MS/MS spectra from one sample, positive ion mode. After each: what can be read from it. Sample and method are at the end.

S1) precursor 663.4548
strong (>30%): 327.079 [C18H16O4P+] 495.265 [C30H40O4P+] 551.331 663.457 [C42H64O4P+ (precursor)]
medium (5-30%): 328.080 383.138 439.208 496.266 552.340 607.392 [C38H56O4P+ (loss of C4H8)]
-> C42H64O4P+; most likely C42H63O4P as [M+H]+. No structure assigned. Likely class: Organic phosphoric acids and derivatives. Retention 14.0 min.
Ranked candidates for C42H63O4P [M+H]+: Tris(2,4-di-tert-butylphenyl)phosphate, CC(C)(C)c1ccc(OP(=O)(Oc2ccc(C(C)(C)C)cc2C(C)(C)C)Oc2ccc(C(C)(C)C)cc2C(C)(C)C)c(C(C)(C)C)c1: 0.34 | something else: 0.66

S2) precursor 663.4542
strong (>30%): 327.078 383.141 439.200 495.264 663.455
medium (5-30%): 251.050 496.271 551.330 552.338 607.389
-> The ion is C42H64O4P+. Retention 14.0 min.

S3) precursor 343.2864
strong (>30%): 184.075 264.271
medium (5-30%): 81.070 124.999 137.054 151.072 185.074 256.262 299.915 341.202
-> Fragments with one fitting formula: 81.070 C6H9+. Retention 14.0 min.

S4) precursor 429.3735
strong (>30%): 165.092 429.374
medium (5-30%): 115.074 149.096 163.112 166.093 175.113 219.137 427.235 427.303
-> The ion is C29H49O2+. This scan alone may not settle the call. Retention 14.1 min.

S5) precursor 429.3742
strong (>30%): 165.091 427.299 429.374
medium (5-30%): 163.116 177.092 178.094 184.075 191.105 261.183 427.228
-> The ion is C29H49O2+. This scan alone may not settle the call. Retention 14.1 min.

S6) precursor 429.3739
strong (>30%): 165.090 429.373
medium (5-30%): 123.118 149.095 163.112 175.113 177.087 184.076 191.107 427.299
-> Fragments with one fitting formula: 163.112 C11H15O+. Retention 14.1 min.

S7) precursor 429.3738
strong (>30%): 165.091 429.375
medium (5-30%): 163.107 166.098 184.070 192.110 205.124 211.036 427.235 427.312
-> Ion formula probably C29H49O2+. This scan alone may not settle the call. Retention 14.1 min.

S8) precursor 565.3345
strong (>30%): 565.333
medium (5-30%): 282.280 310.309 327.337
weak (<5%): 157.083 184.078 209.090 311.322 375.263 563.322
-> No confident match or formula. Retention 14.1 min.

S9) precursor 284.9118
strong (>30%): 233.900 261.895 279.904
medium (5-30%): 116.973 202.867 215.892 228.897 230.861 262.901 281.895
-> Reads as inorganic or metal-containing ion. Retention 14.2 min.

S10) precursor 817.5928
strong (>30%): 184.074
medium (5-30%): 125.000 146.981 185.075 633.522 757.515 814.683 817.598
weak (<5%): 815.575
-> A weak lead: PC O-40:8, C48H82NO7P, [M+H]+. What was isolated is the M+1 isotope of that ion. Retention 14.2 min.

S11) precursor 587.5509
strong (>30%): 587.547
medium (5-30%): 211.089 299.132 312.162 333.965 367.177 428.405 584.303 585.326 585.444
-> Ion formula probably C36H72N2NaO2+. This ion alone may not settle the call. Retention 14.2 min.

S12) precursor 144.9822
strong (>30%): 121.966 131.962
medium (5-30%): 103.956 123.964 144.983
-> Reads as inorganic or metal-containing ion. Retention 14.3 min.

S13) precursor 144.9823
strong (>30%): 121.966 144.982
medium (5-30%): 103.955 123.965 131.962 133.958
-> Reads as inorganic or metal-containing ion. Retention 14.3 min.

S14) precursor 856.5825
strong (>30%): 146.981 [C2H5NaO4P+] 184.073 673.514 [C36H75NaO7P+] 674.524 [C39H74NNaO4P+] 856.582 [C48H84NNaO8P+ (precursor)]
medium (5-30%): 86.096 [C5H12N+] 185.081 [C9H13O4+] 305.985 797.499 854.570
-> Ion formula probably C48H84NNaO8P+. Likely class: Glycerophospholipids. Retention 14.3 min.

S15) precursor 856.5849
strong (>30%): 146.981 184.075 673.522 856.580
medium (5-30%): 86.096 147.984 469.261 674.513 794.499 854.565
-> A weak lead: PC 42:8;O, C50H84NO9P, [M+H-H2O]+. Retention 14.4 min.

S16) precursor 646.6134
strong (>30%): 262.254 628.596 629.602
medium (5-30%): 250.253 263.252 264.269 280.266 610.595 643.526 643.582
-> C42H80NO3+; most likely C42H79NO3 as [M+H]+. No structure assigned. Retention 14.4 min.

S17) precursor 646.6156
strong (>30%): 262.253 [C18H32N+] 628.605
medium (5-30%): 165.089 205.919 263.260 280.267 282.282 643.596 644.495 646.620 [C42H80NO3+ (precursor)]
-> C42H80NO3+; most likely C42H79NO3 as [M+H]+. No structure assigned. This scan alone may not settle the call. Retention 14.4 min.

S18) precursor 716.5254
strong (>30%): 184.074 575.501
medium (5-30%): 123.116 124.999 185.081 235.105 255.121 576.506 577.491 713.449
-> The ion is C39H75NO8P+. This scan alone may not settle the call. Retention 14.4 min.

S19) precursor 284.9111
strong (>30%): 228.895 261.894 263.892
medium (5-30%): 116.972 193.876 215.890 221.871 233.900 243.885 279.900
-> Reads as inorganic or metal-containing ion. Retention 14.4 min.

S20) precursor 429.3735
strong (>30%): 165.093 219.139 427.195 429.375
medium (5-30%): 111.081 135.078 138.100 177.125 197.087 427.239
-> Ion formula probably C29H49O2+. This scan alone may not settle the call. Some main peaks are unassigned, so the spectrum may be mixed. Retention 14.4 min.

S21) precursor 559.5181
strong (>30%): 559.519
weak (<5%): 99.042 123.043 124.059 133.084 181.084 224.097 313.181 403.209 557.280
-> Ion formula probably C34H68N2NaO2+. This ion alone may not settle the call. Retention 14.5 min.

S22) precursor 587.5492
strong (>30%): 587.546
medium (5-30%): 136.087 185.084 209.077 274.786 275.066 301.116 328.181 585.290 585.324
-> Ion formula probably C36H72N2NaO2+. This ion alone may not settle the call. Retention 14.5 min.

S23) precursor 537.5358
strong (>30%): 282.279 [C18H36NO+] 537.541 [C34H69N2O2+ (precursor)]
medium (5-30%): 281.296 [C18H37N2+] 283.283 299.306 [C18H39N2O+] 318.792
weak (<5%): 426.803
-> [M+H]+ of C34H68N2O2; a weak lead is N-[2-(hexadecanoylamino)ethyl]hexadecanamide, CCCCCCCCCCCCCCCC(=O)NCCNC(=O)CCCCCCCCCCCCCCC or something close to it. Likely class: Fatty Acyls. Retention 14.5 min.
Ranked candidates for C34H68N2O2 [M+H]+: N-[2-(hexadecanoylamino)ethyl]hexadecanamide, CCCCCCCCCCCCCCCC(=O)NCCNC(=O)CCCCCCCCCCCCCCC: 0.62 | something else: 0.38

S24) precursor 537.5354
strong (>30%): 282.279 [C18H36NO+] 537.537 [C34H69N2O2+ (precursor)]
medium (5-30%): 281.296 [C18H37N2+] 283.285 299.305 [C18H39N2O+]
weak (<5%): 284.286
-> [M+H]+ of C34H68N2O2; a weak lead is N-[2-(hexadecanoylamino)ethyl]hexadecanamide, CCCCCCCCCCCCCCCC(=O)NCCNC(=O)CCCCCCCCCCCCCCC or something close to it. Likely class: Fatty Acyls. Retention 14.5 min.
Ranked candidates for C34H68N2O2 [M+H]+: N-[2-(hexadecanoylamino)ethyl]hexadecanamide, CCCCCCCCCCCCCCCC(=O)NCCNC(=O)CCCCCCCCCCCCCCC: 0.68 | something else: 0.32

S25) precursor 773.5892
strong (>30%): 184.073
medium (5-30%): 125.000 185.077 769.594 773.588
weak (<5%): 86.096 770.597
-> Ion formula probably C43H83NO8P+. Retention 14.5 min.

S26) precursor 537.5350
strong (>30%): 282.279 [C18H36NO+] 537.536 [C34H69N2O2+ (precursor)]
medium (5-30%): 281.295 [C18H37N2+] 283.283 299.307 [C18H39N2O+]
-> [M+H]+ of C34H68N2O2; a weak lead is N-[2-(hexadecanoylamino)ethyl]hexadecanamide, CCCCCCCCCCCCCCCC(=O)NCCNC(=O)CCCCCCCCCCCCCCC or something close to it. Likely class: Fatty Acyls. Retention 14.6 min.
Ranked candidates for C34H68N2O2 [M+H]+: N-[2-(hexadecanoylamino)ethyl]hexadecanamide, CCCCCCCCCCCCCCCC(=O)NCCNC(=O)CCCCCCCCCCCCCCC: 0.68 | something else: 0.32

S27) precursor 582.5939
strong (>30%): 282.279 [C18H36NO+] 537.534 [C34H69N2O2+ (loss of C2H7N)]
medium (5-30%): 281.294 [C18H37N2+] 283.283 299.307 538.538 539.543
-> [M+NH4]+ of C36H72N2O2; a weak lead is N-[2-(hexadecanoylamino)ethyl]octadecanamide, CCCCCCCCCCCCCCCCCC(=O)NCCNC(=O)CCCCCCCCCCCCCCC or something close to it. Retention 14.6 min.
Ranked candidates for C36H72N2O2 [M+NH4]+: N-[2-(hexadecanoylamino)ethyl]octadecanamide, CCCCCCCCCCCCCCCCCC(=O)NCCNC(=O)CCCCCCCCCCCCCCC: 0.69 | something else: 0.31

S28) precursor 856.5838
strong (>30%): 146.981 [C2H5NaO4P+] 184.073 673.519 [C45H69O4+] 856.587 [C48H84NNaO8P+ (precursor)]
medium (5-30%): 86.096 [C5H12N+] 651.535 [C43H71O4+] 671.500 674.520 797.505 854.567
-> Ion formula probably C48H84NNaO8P+. Likely class: Glycerophospholipids. This scan alone may not settle the call. Retention 14.6 min.

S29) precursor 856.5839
strong (>30%): 86.096 [C5H12N+] 146.983 [C2H5NaO4P+] 184.073 673.516 856.583 [C48H84NNaO8P+ (precursor)]
medium (5-30%): 671.512 674.519 725.560 [C44H79NaO4P+] 797.507 [C45H75NaO8P+ (loss of C3H9N)] 854.565
-> Ion formula probably C48H84NNaO8P+. Likely class: Glycerophospholipids. This scan alone may not settle the call. Retention 14.6 min.

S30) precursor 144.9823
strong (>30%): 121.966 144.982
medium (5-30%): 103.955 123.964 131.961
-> Reads as inorganic or metal-containing ion. This scan alone may not settle the call. Retention 14.7 min.

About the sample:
Organism: Homo sapiens
Instrument: maXis 4G
Study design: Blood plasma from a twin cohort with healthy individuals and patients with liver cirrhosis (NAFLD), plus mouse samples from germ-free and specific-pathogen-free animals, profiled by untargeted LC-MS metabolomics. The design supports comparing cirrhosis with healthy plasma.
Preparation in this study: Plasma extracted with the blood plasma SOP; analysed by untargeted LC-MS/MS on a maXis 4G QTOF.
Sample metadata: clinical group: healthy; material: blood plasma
Project: Nobel twin study blood plasma
